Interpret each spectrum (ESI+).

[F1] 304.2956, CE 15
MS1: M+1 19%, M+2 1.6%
(51.0498; 20)
(54.9125; 22)
(91.0529; 452) = C7H7+
(92.0557; 43)
(94.1081; 48)
(112.9584; 27)
(152.1599; 29)
(153.0499; 23)
(205.7581; 33)
(212.2339; 706) = C14H30N+ loss of C7H8
(213.2388; 80)
(245.9940; 28)
(300.2083; 22)
(304.2948; 999)
-> Benzododecinium, CCCCCCCCCCCC[N+](C)(C)Cc1ccccc1 or a close isomer (C21H38N, [M]+). Class: Benzene and substituted derivatives. This scan alone may not settle the call. Estimated probability 0.90. RT 12.5 min.
Candidates for C21H38N [M]+, with the chance of each: Benzododecinium, CCCCCCCCCCCC[N+](C)(C)Cc1ccccc1 90% | something else 10%

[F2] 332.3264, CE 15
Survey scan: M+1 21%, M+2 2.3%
(58.0664; 11)
(91.0535; 154) = C7H7+
(92.0560; 35)
(240.2655; 524) = C16H34N+ loss of C7H8
(241.2693; 108)
(242.2748; 17)
(332.3269; 999) = C23H42N+ (precursor)
-> Likely Benzyl-dimethyl-tetradecylammonium, CCCCCCCCCCCCCC[N+](C)(C)Cc1ccccc1 or a close isomer (C23H42N, [M]+). Class: Benzene and substituted derivatives. This scan alone may not settle the call. Estimated probability 0.90. RT 12.7 min.
Candidates for C23H42N [M]+, with the chance of each: Benzyl-dimethyl-tetradecylammonium, CCCCCCCCCCCCCC[N+](C)(C)Cc1ccccc1 90% | something else 10%

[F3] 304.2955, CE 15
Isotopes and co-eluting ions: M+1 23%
(76.0980; 38)
(82.8925; 56)
(85.0543; 25)
(91.0534; 430) = C7H7+
(105.0674; 33)
(137.8317; 41)
(155.8636; 26)
(212.2340; 999) = C14H30N+ loss of C7H8
(212.8671; 32)
(212.8877; 32)
(213.2371; 116)
(232.7764; 29)
(289.2232; 36)
(304.2951; 983) = C21H38N+ (precursor)
-> Likely Benzododecinium, CCCCCCCCCCCC[N+](C)(C)Cc1ccccc1 or a close isomer (C21H38N, [M]+). Class: Benzene and substituted derivatives. This scan alone may not settle the call. Estimated probability 0.90. RT 12.9 min.
Candidates for C21H38N [M]+, with the chance of each: Benzododecinium, CCCCCCCCCCCC[N+](C)(C)Cc1ccccc1 90% | something else 10%

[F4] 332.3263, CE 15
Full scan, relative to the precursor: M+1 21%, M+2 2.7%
(91.0531; 256) = C7H7+
(92.0563; 24)
(240.2648; 616) = C16H34N+ loss of C7H8
(241.2676; 66)
(242.2756; 19)
(332.3271; 999) = C23H42N+ (precursor)
-> Likely Benzyl-dimethyl-tetradecylammonium, CCCCCCCCCCCCCC[N+](C)(C)Cc1ccccc1 or a close isomer (C23H42N, [M]+). Class: Benzene and substituted derivatives. This scan alone may not settle the call. Estimated probability 0.89. RT 13.1 min.
Candidates for C23H42N [M]+, with the chance of each: Benzyl-dimethyl-tetradecylammonium, CCCCCCCCCCCCCC[N+](C)(C)Cc1ccccc1 89% | something else 11%

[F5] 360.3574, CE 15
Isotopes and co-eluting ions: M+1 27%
(58.0642; 19) = C3H8N+
(91.0534; 133) = C7H7+
(91.0565; 36)
(107.0835; 23) = C8H11+
(126.1131; 20)
(176.7820; 21)
(190.0585; 19)
(194.1133; 19)
(260.0964; 29)
(268.2956; 310) = C18H38N+ loss of C7H8
(269.2991; 119)
(302.0238; 20)
(346.2750; 26)
(360.3571; 999) = C25H46N+ (precursor)
-> Tentatively Cetalkonium, CCCCCCCCCCCCCCCC[N+](C)(C)Cc1ccccc1 or a related isomer (C25H46N, [M]+). Class: Benzene and substituted derivatives. This scan alone may not settle the call. Estimated probability 0.58. RT 13.1 min.
Candidates, with the chance of each: Cetalkonium, CCCCCCCCCCCCCCCC[N+](C)(C)Cc1ccccc1 as [M]+ 58% | N-benzyloctadecan-1-amine, CCCCCCCCCCCCCCCCCCNCc1ccccc1 as [M+H]+ 3% | something else 39%

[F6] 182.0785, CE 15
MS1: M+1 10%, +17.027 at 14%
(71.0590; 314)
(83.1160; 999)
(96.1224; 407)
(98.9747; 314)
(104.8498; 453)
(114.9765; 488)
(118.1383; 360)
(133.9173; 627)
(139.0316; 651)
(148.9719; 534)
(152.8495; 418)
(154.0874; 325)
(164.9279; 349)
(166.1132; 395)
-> Ion formula probably C9H12NO3+. This scan alone may not settle the call. Much of the strong signal is not assigned to this ion. RT 13.4 min.

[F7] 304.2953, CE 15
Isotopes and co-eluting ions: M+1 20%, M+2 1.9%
(56.9588; 32)
(78.9219; 19)
(91.0533; 384) = C7H7+
(92.0567; 34)
(188.0753; 22)
(199.9256; 20)
(209.2670; 30)
(212.2341; 644) = C14H30N+ loss of C7H8
(213.2371; 96)
(237.9720; 28)
(241.8782; 19)
(281.1876; 25)
(291.2391; 22)
(304.2960; 999) = C21H38N+ (precursor)
-> Benzododecinium, CCCCCCCCCCCC[N+](C)(C)Cc1ccccc1 or a close isomer (C21H38N, [M]+). Class: Benzene and substituted derivatives. This scan alone may not settle the call. Estimated probability 0.91. RT 13.9 min.
Candidates for C21H38N [M]+, with the chance of each: Benzododecinium, CCCCCCCCCCCC[N+](C)(C)Cc1ccccc1 91% | something else 9%

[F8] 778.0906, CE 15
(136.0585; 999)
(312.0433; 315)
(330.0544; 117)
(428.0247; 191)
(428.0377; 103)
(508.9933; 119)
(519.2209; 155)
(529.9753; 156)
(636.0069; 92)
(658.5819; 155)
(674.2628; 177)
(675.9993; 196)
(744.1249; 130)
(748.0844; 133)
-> Likely multiply charged ion. This ion alone may not settle the call. Estimated probability 0.90. The spectrum may be mixed. RT 13.9 min.

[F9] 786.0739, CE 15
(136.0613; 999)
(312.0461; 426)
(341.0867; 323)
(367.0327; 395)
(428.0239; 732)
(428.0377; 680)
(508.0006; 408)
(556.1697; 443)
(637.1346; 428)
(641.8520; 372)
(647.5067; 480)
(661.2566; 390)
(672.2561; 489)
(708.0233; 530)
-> Likely multiply charged ion. This ion alone may not settle the call. Estimated probability 0.90. The spectrum may be mixed. RT 13.9 min.

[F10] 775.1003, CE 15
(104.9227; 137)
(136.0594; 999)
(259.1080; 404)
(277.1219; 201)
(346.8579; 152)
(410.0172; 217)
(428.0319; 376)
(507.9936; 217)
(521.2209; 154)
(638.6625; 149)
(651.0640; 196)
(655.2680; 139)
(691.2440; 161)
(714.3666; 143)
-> Likely multiply charged ion. This ion alone may not settle the call. Estimated probability 0.90. The spectrum may be mixed. RT 14.2 min.

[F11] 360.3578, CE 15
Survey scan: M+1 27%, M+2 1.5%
(54.9256; 36)
(78.9835; 31)
(91.0530; 113) = C7H7+
(102.8684; 25)
(126.0548; 25)
(134.0969; 28) = C9H12N+
(137.0719; 30)
(198.9151; 20)
(256.0593; 25)
(268.2956; 225) = C18H38N+ loss of C7H8
(269.2992; 54)
(330.3086; 36)
(346.0528; 39)
(360.3571; 999) = C25H46N+ (precursor)
-> Tentatively Cetalkonium, CCCCCCCCCCCCCCCC[N+](C)(C)Cc1ccccc1 or a related isomer (C25H46N, [M]+). Class: Benzene and substituted derivatives. This scan alone may not settle the call. Estimated probability 0.58. RT 14.3 min.
Candidates, with the chance of each: Cetalkonium, CCCCCCCCCCCCCCCC[N+](C)(C)Cc1ccccc1 as [M]+ 58% | N-benzyloctadecan-1-amine, CCCCCCCCCCCCCCCCCCNCc1ccccc1 as [M+H]+ 3% | something else 39%

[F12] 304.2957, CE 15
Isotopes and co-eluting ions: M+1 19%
(54.9160; 29)
(57.0267; 28)
(91.0535; 652) = C7H7+
(106.9950; 31)
(125.1303; 23)
(200.9129; 25)
(212.2348; 835) = C14H30N+ loss of C7H8
(213.2337; 76)
(213.2390; 133)
(214.2402; 32)
(236.1725; 29)
(254.3007; 43)
(256.0594; 25)
(304.2957; 999) = C21H38N+ (precursor)
-> Likely Benzododecinium, CCCCCCCCCCCC[N+](C)(C)Cc1ccccc1 or a close isomer (C21H38N, [M]+). Class: Benzene and substituted derivatives. This scan alone may not settle the call. Estimated probability 0.90. RT 14.4 min.
Candidates for C21H38N [M]+, with the chance of each: Benzododecinium, CCCCCCCCCCCC[N+](C)(C)Cc1ccccc1 90% | something else 10%

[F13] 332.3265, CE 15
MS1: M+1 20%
(85.9112; 15)
(91.0531; 155) = C7H7+
(92.0560; 12)
(98.0384; 12)
(230.7516; 13)
(240.2648; 579) = C16H34N+ loss of C7H8
(241.2627; 28)
(241.2718; 28)
(251.8160; 14)
(275.2871; 20)
(306.1569; 12)
(332.3268; 999) = C23H42N+ (precursor)
-> Likely Benzyl-dimethyl-tetradecylammonium, CCCCCCCCCCCCCC[N+](C)(C)Cc1ccccc1 or a close isomer (C23H42N, [M]+). Class: Benzene and substituted derivatives. This scan alone may not settle the call. Estimated probability 0.90. RT 14.6 min.
Candidates for C23H42N [M]+, with the chance of each: Benzyl-dimethyl-tetradecylammonium, CCCCCCCCCCCCCC[N+](C)(C)Cc1ccccc1 90% | something else 10%

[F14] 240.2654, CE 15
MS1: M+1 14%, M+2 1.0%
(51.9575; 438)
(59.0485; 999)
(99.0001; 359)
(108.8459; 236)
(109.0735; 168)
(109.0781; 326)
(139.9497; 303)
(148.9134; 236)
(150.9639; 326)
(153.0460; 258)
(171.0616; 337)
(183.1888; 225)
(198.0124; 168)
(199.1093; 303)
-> The ion is C16H34N+. Possibly formed in the source. Much of the strong signal is not assigned to this ion. RT 15.1 min.

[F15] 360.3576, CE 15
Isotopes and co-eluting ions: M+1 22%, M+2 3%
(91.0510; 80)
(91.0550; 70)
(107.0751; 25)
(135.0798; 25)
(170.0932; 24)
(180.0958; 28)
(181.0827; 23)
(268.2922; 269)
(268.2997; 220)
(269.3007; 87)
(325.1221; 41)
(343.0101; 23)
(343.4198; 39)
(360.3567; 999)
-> Ion formula probably C25H46N+. This scan alone may not settle the call. RT 15.1 min.

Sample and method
Acquired on: Waters SYNAPT G2-S
